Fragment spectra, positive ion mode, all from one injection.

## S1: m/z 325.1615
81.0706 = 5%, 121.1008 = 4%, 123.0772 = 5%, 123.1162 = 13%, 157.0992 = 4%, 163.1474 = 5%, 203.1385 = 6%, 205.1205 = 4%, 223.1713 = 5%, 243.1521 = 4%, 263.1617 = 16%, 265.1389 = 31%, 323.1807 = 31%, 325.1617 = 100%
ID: Ion formula probably C15H26NaO6+. Eluted at 3.4 min.
Assigned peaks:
81.0706 = C6H9+
121.1008 = C9H13+
123.0772 = C6H12NaO+
123.1162 = C9H15+
163.1474 = C12H19+
205.1205 = C11H18NaO2+
263.1617 = C14H24NaO3+ loss of CH2O3
265.1389 = C13H22NaO4+ loss of C2H4O2
325.1617 = precursor

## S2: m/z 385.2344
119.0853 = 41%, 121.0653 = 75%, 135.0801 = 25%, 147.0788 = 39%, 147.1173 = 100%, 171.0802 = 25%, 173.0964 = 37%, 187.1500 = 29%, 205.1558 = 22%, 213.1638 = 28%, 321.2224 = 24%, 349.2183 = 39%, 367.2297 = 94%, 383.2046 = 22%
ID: C22H34NaO4+; most likely C22H34O4 as [M+Na]+. No structure assigned. A better scan would help confirm this. Eluted at 3.3 min.
Assigned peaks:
119.0853 = C9H11+
121.0653 = C8H9O+
135.0801 = C9H11O+
147.1173 = C11H15+
171.0802 = C12H11O+
173.0964 = C12H13O+
205.1558 = C12H22NaO+
213.1638 = C16H21+

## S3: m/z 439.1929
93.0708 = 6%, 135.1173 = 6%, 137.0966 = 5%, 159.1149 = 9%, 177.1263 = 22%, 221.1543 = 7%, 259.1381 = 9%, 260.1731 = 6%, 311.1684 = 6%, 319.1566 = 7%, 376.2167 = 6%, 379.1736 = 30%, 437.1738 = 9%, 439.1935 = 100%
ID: C20H32NaO9+; most likely C20H32O9 as [M+Na]+. No structure assigned. Class: Carboxylic acids and derivatives. A better scan would help confirm this. Eluted at 3.1 min.
Structure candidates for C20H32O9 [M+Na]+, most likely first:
CCCCC(OC(C)=O)C(OC(C)=O)C(OC(C)=O)C(CCCC=O)OC(C)=O: 7%
CC(=O)OC(C)CC(CC(CC1CC(OC(C)=O)CCO1)OC(C)=O)OC(C)=O: 5%
other: 88%
Assigned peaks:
135.1173 = C10H15+
137.0966 = C9H13O+
177.1263 = C12H17O+
221.1543 = C14H21O2+
311.1684 = C13H27O8+
439.1935 = precursor

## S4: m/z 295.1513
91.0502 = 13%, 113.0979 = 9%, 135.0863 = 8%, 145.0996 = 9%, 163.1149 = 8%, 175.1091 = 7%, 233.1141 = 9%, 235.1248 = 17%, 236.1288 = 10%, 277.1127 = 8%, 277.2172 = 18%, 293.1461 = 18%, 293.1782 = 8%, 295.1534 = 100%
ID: No confident formula. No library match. Eluted at 3.0 min.

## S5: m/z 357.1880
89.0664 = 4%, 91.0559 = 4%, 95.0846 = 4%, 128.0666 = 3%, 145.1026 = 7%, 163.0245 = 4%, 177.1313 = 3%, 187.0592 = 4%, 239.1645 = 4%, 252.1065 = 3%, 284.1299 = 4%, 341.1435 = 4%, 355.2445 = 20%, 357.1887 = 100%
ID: By mass alone: 95.0846 C7H11+. No confident formula. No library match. Eluted at 3.4 min.

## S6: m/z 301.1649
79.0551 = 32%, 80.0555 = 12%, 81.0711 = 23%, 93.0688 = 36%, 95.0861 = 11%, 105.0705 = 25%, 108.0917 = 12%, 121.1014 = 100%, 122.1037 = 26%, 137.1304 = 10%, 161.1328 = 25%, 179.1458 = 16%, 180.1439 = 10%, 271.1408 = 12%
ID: Ion formula probably C15H25O6+. A better scan would help confirm this. Eluted at 3.1 min.
Assigned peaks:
93.0688 = C7H9+
95.0861 = C7H11+
105.0705 = C8H9+
121.1014 = C9H13+
161.1328 = C12H17+

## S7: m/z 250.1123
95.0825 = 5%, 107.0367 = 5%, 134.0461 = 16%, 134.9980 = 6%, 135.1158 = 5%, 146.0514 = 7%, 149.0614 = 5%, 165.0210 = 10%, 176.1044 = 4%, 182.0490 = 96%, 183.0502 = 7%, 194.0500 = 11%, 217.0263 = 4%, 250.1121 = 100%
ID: Ion formula probably C11H16N5S+. A better scan would help confirm this. Eluted at 3.1 min.
Structure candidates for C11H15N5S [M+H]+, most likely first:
N-(3-methylbut-2-enyl)-2-methylsulfanyl-7H-purin-6-amine, CSc1nc(NCC=C(C)C)c2[nH]cnc2n1: 26%
other: 74%
Assigned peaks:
134.0461 = C5H4N5+
182.0490 = C6H8N5S+ loss of C5H8
194.0500 = C7H8N5S+ loss of C4H8
250.1121 = precursor

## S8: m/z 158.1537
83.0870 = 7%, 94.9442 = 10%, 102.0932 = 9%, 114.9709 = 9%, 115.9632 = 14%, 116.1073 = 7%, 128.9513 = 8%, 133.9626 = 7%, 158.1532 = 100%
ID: C9H20NO+; most likely C9H19NO as [M+H]+. No structure assigned. Eluted at 3.1 min.

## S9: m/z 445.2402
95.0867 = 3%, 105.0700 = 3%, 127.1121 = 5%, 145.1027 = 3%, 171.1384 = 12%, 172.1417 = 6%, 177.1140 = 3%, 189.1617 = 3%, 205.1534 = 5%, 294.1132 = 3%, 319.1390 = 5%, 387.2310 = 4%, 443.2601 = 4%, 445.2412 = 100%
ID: Ion formula C20H38NaO9+; adduct and structure open. A better scan would help confirm this. Eluted at 3.4 min.

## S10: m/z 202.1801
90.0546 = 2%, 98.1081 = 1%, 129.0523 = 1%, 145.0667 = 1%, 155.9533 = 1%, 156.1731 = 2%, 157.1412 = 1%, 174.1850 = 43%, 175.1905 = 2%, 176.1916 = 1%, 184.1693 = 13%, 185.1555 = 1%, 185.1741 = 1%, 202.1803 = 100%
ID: C11H24NO2+; most likely C11H23NO2 as [M+H]+. No structure assigned. A better scan would help confirm this. Eluted at 3.1 min.
Assigned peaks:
174.1850 = C10H24NO+ loss of CO
184.1693 = C11H22NO+ loss of H2O
202.1803 = precursor

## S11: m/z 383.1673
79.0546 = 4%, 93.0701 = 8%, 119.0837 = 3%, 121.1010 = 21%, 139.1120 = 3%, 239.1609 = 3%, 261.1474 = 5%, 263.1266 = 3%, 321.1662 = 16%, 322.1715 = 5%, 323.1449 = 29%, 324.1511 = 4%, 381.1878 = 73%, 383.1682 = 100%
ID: C17H28NaO8+; most likely C17H28O8 as [M+Na]+. No structure assigned. Class: Carboxylic acids and derivatives. Eluted at 3.1 min.
Structure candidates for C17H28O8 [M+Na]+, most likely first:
4,6,8-triacetyloxynonan-2-yl acetate, CC(=O)OC(C)CC(CC(CC(C)OC(C)=O)OC(C)=O)OC(C)=O: 25%
[5-acetyloxy-3,3-bis(2-acetyloxyethyl)pentyl] acetate, CC(=O)OCCC(CCOC(C)=O)(CCOC(C)=O)CCOC(C)=O: 23%
[(2R,3R,4R,5S)-3,4,5-triacetyloxynonan-2-yl] acetate, CCCCC(OC(C)=O)C(OC(C)=O)C(OC(C)=O)C(C)OC(C)=O: 8%
other: 44%
Assigned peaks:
79.0546 = C6H7+
93.0701 = C7H9+
121.1010 = C9H13+
261.1474 = C16H21O3+
321.1662 = C16H26NaO5+ loss of CH2O3
323.1449 = C15H24NaO6+ loss of C2H4O2
383.1682 = precursor

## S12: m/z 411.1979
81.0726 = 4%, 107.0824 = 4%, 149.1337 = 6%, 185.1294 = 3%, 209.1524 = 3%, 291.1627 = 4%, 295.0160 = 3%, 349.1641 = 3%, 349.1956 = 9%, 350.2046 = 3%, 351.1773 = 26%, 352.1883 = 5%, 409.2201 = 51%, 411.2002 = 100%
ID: Ion formula C19H32NaO8+; adduct and structure open. A better scan would help confirm this. Eluted at 3.5 min.

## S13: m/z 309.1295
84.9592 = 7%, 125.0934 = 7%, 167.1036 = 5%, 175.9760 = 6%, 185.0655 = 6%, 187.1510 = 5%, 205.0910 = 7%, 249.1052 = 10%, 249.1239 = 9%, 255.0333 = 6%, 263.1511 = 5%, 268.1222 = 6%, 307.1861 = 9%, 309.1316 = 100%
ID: Ion formula probably C14H22NaO6+. A better scan would help confirm this. Eluted at 3.1 min.

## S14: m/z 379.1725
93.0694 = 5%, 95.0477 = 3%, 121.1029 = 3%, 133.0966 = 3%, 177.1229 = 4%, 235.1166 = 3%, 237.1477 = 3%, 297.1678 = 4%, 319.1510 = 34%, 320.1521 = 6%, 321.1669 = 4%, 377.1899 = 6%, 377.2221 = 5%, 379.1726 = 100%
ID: Ion formula probably C18H28NaO7+. Eluted at 3.1 min.
Assigned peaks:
93.0694 = C7H9+
235.1166 = C10H19O6+
237.1477 = C14H21O3+
319.1510 = C16H24NaO5+ loss of C2H4O2
321.1669 = C16H26NaO5+ loss of C2H2O2
379.1726 = precursor

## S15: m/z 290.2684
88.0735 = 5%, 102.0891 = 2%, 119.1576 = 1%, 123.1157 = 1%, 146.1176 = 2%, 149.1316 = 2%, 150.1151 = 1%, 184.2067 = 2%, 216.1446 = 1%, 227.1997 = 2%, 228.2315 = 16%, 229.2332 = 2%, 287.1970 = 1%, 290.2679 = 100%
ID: C16H36NO3+; most likely C16H35NO3 as [M+H]+. No structure assigned. Eluted at 3.2 min.
Assigned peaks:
123.1157 = C9H15+
146.1176 = C7H16NO2+
149.1316 = C11H17+
184.2067 = C12H26N+
227.1997 = C14H27O2+ loss of C2H9NO
228.2315 = C14H30NO+ loss of C2H6O2
290.2679 = precursor

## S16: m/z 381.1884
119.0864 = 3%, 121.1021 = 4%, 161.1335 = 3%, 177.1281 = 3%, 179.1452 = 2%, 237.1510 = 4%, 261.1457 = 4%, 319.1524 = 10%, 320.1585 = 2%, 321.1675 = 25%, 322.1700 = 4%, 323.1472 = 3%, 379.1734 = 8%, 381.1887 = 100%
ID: C18H30NaO7+; most likely C18H30O7 as [M+Na]+. No structure assigned. Eluted at 3.2 min.

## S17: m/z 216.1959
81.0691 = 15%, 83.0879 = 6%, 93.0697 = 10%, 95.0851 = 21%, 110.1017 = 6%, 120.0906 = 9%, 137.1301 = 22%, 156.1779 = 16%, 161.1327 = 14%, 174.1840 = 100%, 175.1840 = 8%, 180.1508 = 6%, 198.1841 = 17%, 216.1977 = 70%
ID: Neutral losses: H2O to 198.1841, C2H2O to 174.1840. Formula candidates: C12H26NO2+ 0.84. Assuming C12H26NO2+: peaks explained: 198.1841 C12H24NO+, 174.1840 C10H24NO+, 95.0851 C7H11+, 93.0697 C7H9+, 81.0691 C6H9+. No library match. Eluted at 3.2 min.

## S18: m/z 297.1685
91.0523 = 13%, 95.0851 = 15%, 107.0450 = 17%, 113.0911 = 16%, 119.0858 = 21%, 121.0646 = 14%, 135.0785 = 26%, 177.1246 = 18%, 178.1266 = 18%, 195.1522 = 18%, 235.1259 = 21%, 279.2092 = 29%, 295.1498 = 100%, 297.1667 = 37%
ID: Ion formula probably C16H25O5+. A better scan would help confirm this. Much of the strong signal is not assigned to this ion. Eluted at 3.1 min.

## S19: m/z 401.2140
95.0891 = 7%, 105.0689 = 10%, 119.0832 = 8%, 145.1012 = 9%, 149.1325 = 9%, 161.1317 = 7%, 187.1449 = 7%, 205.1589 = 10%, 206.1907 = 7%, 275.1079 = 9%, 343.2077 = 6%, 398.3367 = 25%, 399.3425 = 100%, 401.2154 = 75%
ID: Ion formula probably C18H34NaO8+. A better scan would help confirm this. Eluted at 3.4 min.

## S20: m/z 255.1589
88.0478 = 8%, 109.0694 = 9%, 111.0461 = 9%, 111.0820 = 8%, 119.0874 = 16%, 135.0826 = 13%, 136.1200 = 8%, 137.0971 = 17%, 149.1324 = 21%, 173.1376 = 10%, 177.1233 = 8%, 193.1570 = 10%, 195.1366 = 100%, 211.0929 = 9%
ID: Ion formula probably C14H23O4+. Eluted at 3.2 min.
Assigned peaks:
149.1324 = C11H17+
195.1366 = C12H19O2+ loss of C2H4O2

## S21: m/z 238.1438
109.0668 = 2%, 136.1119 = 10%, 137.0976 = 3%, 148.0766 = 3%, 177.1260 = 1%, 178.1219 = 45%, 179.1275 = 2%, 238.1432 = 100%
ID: C13H20NO3+; most likely C13H19NO3 as [M+H]+. No structure assigned. Eluted at 3.2 min.
Assigned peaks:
136.1119 = C9H14N+
178.1219 = C11H16NO+ loss of C2H4O2
238.1432 = precursor

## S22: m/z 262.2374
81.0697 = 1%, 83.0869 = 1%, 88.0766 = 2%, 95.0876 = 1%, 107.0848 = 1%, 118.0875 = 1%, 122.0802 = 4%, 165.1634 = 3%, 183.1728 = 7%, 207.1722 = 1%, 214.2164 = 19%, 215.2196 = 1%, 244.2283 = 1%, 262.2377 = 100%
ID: C14H32NO3+; most likely C14H31NO3 as [M+H]+. No structure assigned. A better scan would help confirm this. Eluted at 3.3 min.
Assigned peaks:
107.0848 = C8H11+
122.0802 = C4H12NO3+
165.1634 = C12H21+ loss of C2H11NO3
214.2164 = C13H28NO+ loss of CH4O2
262.2377 = precursor

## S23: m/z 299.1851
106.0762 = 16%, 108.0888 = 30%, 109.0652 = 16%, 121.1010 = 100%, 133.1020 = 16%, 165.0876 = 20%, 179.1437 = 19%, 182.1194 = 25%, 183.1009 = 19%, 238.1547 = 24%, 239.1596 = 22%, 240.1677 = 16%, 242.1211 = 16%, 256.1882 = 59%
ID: Ion formula probably C16H27O5+. Much of the strong signal is not assigned to this ion. Eluted at 3.2 min.

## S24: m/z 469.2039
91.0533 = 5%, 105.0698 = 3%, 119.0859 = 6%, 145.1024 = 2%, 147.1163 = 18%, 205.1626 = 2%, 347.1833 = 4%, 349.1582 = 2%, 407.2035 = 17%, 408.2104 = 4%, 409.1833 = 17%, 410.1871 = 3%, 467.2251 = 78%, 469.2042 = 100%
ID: Ion formula probably C21H34NaO10+. Another ion of the same compound would help confirm this. Eluted at 3.3 min.

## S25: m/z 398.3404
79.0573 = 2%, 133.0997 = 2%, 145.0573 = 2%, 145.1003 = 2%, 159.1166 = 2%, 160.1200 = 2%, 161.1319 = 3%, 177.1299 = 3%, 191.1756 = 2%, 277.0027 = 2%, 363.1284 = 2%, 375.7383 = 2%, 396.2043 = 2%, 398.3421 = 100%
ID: Ion formula probably C27H44NO+. A better scan would help confirm this. Eluted at 3.4 min.

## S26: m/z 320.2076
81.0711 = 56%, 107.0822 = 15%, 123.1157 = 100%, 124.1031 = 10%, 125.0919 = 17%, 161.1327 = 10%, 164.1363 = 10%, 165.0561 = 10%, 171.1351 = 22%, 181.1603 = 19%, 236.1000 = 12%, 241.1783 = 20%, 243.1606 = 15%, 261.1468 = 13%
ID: Ion formula probably C15H30NO6+. A better scan would help confirm this. Eluted at 3.5 min.

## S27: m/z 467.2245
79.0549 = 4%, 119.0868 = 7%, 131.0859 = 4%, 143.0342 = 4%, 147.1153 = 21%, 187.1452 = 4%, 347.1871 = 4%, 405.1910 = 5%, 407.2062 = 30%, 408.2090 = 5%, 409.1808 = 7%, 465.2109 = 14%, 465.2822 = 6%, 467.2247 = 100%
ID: Ion formula probably C22H36NaO9+. Eluted at 3.3 min.

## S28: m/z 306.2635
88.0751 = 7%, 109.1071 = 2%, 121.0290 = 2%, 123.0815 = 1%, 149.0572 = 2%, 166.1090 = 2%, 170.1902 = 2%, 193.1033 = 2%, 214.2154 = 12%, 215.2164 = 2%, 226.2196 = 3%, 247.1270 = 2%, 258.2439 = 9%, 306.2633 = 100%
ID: Ion formula probably C16H36NO4+. Eluted at 3.3 min.

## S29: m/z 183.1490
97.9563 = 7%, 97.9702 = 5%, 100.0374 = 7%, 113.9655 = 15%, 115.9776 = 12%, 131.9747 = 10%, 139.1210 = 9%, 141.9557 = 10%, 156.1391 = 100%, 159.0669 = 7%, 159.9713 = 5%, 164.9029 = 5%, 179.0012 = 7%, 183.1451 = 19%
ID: Ion formula C10H19N2O+; adduct and structure open. A better scan would help confirm this. Eluted at 3.2 min.

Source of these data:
Species: Homo sapiens
MS platform: maXis
Sample metadata: material: feces (swab extract); extract: 90% ethanol-water
Project: AMG Veg 500 09222016
Keywords: fecal, American Gut, plant eaters
